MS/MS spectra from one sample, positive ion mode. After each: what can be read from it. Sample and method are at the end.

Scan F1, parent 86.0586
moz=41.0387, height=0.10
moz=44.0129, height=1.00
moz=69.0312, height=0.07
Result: Ion C4H8NO+, likely [M+H]+ of C4H7NO; structure open. (p = 0.79).
Ranked candidates for C4H7NO [M+H]+: 2-Pyrrolidinone, OC1=NCCC1, p=11%; crotonoamide, CC=CC(N)=O, p=4%; cyclopropanecarboxamide, NC(=O)C1CC1, p=4%; Methacrylamide, C=C(C)C(N)=O, p=3%; not listed, p=78%
Peak formulas, by exact mass: m/z 44.0129 CH2NO+ loss of C3H6; m/z 41.0387 C3H5+ loss of CH3NO

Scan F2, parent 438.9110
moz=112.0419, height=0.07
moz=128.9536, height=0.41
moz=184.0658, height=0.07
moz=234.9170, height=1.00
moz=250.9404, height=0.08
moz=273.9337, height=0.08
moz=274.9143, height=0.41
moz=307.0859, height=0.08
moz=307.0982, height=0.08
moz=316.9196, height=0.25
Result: Likely inorganic or metal-containing ion. (p = 0.80).

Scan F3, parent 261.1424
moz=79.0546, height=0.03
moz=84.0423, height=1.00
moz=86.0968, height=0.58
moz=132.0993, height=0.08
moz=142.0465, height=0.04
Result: Ion C11H21N2O5+, likely [M+H]+ of C11H20N2O5; structure open.

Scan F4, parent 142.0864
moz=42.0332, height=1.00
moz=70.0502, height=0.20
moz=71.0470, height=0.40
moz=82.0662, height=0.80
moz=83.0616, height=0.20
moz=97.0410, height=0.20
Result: Best ion formula, uncertain: C7H12NO2+. May be an in-source fragment. (p = 0.89).
Peak formulas, by exact mass: m/z 82.0662 C5H8N+ loss of C2H4O2; m/z 42.0332 C2H4N+

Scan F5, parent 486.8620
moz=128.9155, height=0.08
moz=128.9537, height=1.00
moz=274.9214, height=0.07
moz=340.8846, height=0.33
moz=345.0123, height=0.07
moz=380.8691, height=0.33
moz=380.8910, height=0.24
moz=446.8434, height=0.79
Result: Likely inorganic or metal-containing ion. (p = 0.80).

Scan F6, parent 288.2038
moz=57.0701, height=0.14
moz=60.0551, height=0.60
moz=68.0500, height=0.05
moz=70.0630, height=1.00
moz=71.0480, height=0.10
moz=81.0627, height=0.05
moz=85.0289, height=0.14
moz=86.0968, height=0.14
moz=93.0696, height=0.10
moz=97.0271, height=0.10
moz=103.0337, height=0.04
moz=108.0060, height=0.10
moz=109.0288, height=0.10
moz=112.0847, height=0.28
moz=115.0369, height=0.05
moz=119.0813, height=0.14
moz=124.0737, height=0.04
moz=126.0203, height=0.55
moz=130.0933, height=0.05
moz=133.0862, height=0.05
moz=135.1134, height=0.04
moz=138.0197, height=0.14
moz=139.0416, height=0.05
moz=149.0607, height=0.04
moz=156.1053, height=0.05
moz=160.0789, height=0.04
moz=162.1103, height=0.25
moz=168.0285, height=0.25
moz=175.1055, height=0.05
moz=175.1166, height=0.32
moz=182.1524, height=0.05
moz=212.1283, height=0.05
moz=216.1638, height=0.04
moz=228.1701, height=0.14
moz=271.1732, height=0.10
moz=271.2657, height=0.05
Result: Best ion formula, uncertain: C12H26N5O3+. (p = 0.58).
Peak formulas, by exact mass: m/z 271.1732 C12H23N4O3+ loss of NH3; m/z 228.1701 C11H22N3O2+ loss of CH4N2O; m/z 175.1166 C6H15N4O2+; m/z 149.0607 C9H9O2+; m/z 138.0197 C6H4NO3+; m/z 135.1134 C5H15N2O2+; m/z 119.0813 C4H11N2O2+; m/z 109.0288 C6H5O2+; m/z 93.0696 C7H9+; m/z 86.0968 C5H12N+; m/z 85.0289 C4H5O2+; m/z 71.0480 C4H7O+; m/z 68.0500 C4H6N+; m/z 57.0701 C4H9+

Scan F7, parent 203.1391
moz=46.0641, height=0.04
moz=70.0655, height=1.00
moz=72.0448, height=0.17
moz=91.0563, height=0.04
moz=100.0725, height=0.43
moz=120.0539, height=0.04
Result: Ion C9H19N2O3+, likely [M+H]+ of C9H18N2O3; structure open. (p = 0.76).
Peak formulas, by exact mass: m/z 72.0448 C3H6NO+; m/z 70.0655 C4H8N+

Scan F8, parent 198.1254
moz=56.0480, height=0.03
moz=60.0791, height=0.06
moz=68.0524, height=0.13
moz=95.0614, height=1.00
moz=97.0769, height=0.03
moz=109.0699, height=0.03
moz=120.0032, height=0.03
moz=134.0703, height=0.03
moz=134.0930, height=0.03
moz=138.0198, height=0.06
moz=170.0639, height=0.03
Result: [M+H]+ of C9H15N3O2; best candidate, uncertain: Hercynine, C[N+](C)(C)C(Cc1cnc[nH]1)C(=O)[O-]. (p = 0.67).
Ranked candidates for C9H15N3O2 [M+H]+: Hercynine, C[N+](C)(C)C(Cc1cnc[nH]1)C(=O)[O-], p=67%; not listed, p=33%
Peak formulas, by exact mass: m/z 95.0614 C5H7N2+; m/z 60.0791 C3H10N+
